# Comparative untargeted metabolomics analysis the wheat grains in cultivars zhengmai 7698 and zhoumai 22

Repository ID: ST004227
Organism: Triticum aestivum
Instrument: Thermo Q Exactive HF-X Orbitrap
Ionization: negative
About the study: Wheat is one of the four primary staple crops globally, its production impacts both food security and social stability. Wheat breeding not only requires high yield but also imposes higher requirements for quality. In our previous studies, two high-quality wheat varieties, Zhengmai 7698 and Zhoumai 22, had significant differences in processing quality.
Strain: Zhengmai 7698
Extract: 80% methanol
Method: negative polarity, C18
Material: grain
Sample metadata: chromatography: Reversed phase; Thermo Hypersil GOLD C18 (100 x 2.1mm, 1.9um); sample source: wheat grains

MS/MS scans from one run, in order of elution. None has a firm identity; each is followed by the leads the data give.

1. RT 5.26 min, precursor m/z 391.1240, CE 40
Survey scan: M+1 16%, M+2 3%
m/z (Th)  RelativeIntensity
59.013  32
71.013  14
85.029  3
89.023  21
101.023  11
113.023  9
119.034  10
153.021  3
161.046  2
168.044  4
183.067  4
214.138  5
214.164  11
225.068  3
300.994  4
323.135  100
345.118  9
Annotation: Tentative composition C14H24NaO11-. This ion alone may not settle the call.

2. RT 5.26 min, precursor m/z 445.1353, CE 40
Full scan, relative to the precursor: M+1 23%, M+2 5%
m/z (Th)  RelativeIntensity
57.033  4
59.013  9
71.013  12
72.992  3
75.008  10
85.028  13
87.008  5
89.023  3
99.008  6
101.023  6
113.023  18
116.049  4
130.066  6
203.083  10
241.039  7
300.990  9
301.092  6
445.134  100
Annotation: Tentative composition C19H25O12-. A better scan would help confirm this.
Peaks: 57.033 C3H5O- | 59.013 C2H3O2- | 71.013 C3H3O2- | 72.992 C2HO3- | 75.008 C2H3O3- | 85.028 C4H5O2- | 87.008 C3H3O3- | 89.023 C3H5O3- | 99.008 C4H3O3- | 101.023 C4H5O3- | 113.023 C5H5O3- | 301.092 C13H17O8- (C6H8O4 lost) | 445.134 precursor

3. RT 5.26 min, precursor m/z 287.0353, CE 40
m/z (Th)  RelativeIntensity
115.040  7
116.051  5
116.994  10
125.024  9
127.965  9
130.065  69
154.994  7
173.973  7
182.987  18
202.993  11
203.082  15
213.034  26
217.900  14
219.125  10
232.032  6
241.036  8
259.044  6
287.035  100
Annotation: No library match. Formula: undetermined. Precursor loses C2H2O3 to 213.034. The spectrum may be mixed.

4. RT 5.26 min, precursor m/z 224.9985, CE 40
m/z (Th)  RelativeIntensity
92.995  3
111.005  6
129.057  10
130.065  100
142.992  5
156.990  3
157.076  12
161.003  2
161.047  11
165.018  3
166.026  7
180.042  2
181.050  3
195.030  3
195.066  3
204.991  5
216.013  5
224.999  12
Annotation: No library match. Formula: undetermined. The spectrum may be mixed.

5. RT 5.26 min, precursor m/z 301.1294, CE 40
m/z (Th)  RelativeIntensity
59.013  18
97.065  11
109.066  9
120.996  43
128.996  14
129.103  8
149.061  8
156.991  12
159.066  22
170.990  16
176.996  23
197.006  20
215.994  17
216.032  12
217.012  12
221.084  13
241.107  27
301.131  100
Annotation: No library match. Formula: undetermined. Precursor loses C2H4O2 to 241.107. The spectrum may be mixed.

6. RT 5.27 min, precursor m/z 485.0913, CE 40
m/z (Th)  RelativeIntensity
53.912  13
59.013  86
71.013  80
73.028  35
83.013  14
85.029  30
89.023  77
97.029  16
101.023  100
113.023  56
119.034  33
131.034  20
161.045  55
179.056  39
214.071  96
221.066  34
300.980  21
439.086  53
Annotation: Tentative composition C18H22NaO14-. This ion alone may not settle the call. The spectrum may be mixed.
Peaks: 59.013 C2H3O2- | 71.013 C3H3O2- | 73.028 C3H5O2- | 83.013 C4H3O2- | 85.029 C4H5O2- | 89.023 C3H5O3- | 97.029 C5H5O2- | 101.023 C4H5O3- | 113.023 C5H5O3- | 119.034 C4H7O4- | 131.034 C5H7O4- | 161.045 C6H9O5- | 179.056 C6H11O6-

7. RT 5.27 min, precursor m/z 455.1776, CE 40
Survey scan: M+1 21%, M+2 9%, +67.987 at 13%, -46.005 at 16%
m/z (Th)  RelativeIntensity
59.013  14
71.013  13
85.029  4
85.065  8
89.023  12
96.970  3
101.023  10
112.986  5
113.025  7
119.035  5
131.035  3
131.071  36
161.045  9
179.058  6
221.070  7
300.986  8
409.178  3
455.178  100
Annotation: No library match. Formula: undetermined. Precursor loses C12H20O10 to 131.071.

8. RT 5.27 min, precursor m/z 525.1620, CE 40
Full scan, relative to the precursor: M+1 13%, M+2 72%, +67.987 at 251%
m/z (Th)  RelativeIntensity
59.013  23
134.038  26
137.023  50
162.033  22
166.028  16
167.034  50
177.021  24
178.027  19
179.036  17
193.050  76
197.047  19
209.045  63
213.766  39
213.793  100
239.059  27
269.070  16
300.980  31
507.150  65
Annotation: The ion is C24H29O13-. A better scan would help confirm this.

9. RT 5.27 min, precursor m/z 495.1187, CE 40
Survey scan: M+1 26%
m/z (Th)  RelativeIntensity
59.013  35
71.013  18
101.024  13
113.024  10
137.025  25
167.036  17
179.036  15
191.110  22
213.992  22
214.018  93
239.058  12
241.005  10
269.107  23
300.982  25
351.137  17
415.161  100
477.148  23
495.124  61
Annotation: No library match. Formula: undetermined.

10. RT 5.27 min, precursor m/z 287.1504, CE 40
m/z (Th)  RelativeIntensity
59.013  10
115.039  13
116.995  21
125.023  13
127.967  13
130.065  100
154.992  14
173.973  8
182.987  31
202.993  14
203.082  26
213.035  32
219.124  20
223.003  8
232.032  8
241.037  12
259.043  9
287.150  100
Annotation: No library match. Formula: undetermined. The spectrum may be mixed.

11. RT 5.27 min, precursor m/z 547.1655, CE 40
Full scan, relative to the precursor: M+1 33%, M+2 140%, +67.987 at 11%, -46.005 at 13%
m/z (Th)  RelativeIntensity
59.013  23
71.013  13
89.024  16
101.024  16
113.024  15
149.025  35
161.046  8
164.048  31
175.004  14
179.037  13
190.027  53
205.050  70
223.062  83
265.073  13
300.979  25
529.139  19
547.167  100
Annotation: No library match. Tentative formulas, best first: C28H27N4O6S-, score 0.09.

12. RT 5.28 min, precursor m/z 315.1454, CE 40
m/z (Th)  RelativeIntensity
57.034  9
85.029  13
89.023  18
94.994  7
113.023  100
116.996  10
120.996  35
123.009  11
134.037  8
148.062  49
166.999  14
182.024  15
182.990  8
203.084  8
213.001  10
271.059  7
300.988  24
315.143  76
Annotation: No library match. Formula: undetermined. The spectrum may be mixed.

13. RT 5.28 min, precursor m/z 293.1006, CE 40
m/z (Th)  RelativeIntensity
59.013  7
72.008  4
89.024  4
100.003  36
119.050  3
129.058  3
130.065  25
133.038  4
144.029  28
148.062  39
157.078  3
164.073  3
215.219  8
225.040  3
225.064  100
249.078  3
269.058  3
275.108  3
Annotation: Tentative composition C11H13N6O4-. The spectrum may be mixed.
Peaks: 59.013 C2H3O2- | 72.008 C2H2NO2- | 89.024 C3H5O3- | 100.003 C3H2NO3- (C8H11N5O lost) | 144.029 C5H6NO4- (C6H7N5 lost) | 148.062 C6H6N5- (C5H7NO4 lost)

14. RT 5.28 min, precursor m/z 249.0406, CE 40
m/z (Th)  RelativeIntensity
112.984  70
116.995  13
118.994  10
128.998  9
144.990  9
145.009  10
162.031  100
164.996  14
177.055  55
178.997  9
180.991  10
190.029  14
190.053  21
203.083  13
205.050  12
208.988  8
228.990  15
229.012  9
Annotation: Ion C12H9O6-, likely [M-H]- of C12H10O6; structure open. The spectrum may be mixed.

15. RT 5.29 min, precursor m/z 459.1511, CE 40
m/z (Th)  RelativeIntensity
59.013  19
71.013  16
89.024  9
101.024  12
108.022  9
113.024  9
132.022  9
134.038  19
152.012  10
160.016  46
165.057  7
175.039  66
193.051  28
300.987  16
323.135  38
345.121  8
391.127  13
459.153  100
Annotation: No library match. Formula: undetermined.

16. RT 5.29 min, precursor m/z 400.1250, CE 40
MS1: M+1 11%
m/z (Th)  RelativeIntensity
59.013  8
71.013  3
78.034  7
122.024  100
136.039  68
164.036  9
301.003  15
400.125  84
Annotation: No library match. Formula: undetermined.

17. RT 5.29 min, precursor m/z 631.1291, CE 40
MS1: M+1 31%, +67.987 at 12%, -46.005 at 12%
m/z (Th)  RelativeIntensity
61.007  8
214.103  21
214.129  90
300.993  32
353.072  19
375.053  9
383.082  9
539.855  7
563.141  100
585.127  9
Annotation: The ion is C27H28NaO16-. This ion alone may not settle the call.

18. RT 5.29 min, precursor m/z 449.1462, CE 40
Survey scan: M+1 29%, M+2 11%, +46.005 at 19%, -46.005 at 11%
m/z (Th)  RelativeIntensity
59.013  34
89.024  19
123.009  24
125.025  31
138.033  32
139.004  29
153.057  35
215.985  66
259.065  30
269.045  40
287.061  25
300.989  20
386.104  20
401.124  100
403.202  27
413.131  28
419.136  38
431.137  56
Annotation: Tentative composition C22H25O10-. The call may need more than this one scan.

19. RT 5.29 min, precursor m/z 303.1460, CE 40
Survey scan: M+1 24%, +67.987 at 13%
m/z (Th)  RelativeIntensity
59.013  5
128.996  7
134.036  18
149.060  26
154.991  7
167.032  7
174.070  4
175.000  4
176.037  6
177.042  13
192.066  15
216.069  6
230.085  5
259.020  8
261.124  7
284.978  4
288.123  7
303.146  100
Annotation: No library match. Formula: undetermined.

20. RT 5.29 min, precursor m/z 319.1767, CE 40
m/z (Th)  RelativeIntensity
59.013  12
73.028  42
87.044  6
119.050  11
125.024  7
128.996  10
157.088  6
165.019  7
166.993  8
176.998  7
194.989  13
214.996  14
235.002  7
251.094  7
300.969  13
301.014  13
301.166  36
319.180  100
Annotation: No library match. Formula: undetermined. The spectrum may be mixed.

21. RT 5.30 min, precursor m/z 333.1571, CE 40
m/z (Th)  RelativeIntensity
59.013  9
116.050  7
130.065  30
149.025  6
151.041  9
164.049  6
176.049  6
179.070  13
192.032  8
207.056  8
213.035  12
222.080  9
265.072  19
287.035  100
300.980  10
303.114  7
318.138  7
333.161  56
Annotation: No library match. Formula: undetermined. The spectrum may be mixed.

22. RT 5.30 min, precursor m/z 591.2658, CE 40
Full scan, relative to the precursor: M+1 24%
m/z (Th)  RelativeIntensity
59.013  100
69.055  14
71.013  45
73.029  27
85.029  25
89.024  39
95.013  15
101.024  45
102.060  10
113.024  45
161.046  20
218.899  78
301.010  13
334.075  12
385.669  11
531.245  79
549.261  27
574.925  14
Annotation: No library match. Formula: undetermined.

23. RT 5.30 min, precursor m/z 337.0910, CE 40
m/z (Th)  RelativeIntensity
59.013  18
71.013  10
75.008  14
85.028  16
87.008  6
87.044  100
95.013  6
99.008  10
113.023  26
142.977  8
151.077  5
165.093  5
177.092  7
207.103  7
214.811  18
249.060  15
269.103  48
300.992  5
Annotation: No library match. Formula: undetermined. The spectrum may be mixed.

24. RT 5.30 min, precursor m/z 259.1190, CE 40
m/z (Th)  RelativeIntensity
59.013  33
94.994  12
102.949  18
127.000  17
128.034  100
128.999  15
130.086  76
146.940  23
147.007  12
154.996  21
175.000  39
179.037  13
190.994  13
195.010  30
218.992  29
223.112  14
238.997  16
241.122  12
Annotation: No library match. Formula: undetermined. The spectrum may be mixed.

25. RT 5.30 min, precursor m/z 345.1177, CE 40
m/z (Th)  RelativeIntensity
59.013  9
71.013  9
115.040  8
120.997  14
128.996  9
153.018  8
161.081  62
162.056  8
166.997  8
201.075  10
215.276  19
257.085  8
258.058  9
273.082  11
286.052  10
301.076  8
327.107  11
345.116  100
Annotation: Tentative composition C13H22NaO9-. This ion alone may not settle the call. The spectrum may be mixed.
